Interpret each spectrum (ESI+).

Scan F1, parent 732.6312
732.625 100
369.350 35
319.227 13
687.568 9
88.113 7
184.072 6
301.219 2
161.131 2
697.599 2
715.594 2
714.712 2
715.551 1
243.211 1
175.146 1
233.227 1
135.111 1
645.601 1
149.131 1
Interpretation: Tentatively the lipid CE 22:5;O (C49H78O3, [M+NH4]+). tR 9.3 min.
Peaks: 319.227: C20H31O3+; 369.350: C27H45+; 687.568: C47H75O3+; 732.625: precursor

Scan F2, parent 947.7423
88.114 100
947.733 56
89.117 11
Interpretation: Ion formula C59H104KO6+; adduct and structure open. Another ion of the same compound would help confirm this. tR 10.5 min.

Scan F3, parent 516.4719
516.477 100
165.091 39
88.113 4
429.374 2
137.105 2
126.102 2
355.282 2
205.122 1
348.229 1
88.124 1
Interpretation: By mass alone: 126.102 C6H12N3+, 88.113 C5H14N+. tR 8.1 min.

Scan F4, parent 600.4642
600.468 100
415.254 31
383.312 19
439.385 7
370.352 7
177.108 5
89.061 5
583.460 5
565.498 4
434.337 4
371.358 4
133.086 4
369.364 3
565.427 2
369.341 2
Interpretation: Tentatively Polidocanol, CCCCCCCCCCCCOCCOCCOCCOCCOCCOCCOCCOCCOCCO or a related isomer (C30H62O10, [M+NH4]+). tR 8.4 min.

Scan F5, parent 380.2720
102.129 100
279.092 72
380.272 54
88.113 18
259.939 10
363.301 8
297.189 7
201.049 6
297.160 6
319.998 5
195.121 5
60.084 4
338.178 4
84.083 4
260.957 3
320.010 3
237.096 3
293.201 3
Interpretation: By mass alone: 102.129 C6H16N+, 88.113 C5H14N+. tR 16.2 min.

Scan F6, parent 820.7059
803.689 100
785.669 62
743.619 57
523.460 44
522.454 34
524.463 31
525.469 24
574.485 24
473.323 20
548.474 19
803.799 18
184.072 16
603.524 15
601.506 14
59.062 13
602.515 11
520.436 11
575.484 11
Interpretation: Neutral losses: H2O + NH3 to 785.669. tR 9.7 min.

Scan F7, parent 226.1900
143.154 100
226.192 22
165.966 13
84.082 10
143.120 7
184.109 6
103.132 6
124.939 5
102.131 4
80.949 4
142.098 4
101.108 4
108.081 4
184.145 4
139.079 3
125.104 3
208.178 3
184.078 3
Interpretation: By mass alone: 143.154 C8H19N2+. Tentative formulas, best first: C12H24N3O+, score 0.31. tR 11.5 min.

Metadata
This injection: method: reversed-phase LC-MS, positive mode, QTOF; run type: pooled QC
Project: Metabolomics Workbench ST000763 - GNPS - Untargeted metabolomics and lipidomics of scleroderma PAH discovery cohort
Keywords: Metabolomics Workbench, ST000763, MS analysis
